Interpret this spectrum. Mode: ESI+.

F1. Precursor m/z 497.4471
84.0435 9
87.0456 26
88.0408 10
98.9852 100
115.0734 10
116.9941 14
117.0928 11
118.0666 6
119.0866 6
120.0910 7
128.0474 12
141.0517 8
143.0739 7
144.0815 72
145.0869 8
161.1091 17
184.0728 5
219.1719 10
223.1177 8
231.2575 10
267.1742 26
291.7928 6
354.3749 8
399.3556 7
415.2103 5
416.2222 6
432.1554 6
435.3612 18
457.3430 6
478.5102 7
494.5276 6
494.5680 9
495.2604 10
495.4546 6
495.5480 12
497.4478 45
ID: Ion formula probably C33H57N2O+. Some main peaks are unassigned, so the spectrum may be mixed. Observed at 9.5 min.

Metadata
Species: Homo sapiens
Instrument: maXis
Preparation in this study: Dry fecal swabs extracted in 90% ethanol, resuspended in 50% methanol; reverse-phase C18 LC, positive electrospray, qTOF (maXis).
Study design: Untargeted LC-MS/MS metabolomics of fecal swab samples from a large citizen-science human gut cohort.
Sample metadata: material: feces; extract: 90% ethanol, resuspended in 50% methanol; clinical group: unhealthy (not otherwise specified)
Data set: AmericanGut3K dataset
Tags: Fecal
MassIVE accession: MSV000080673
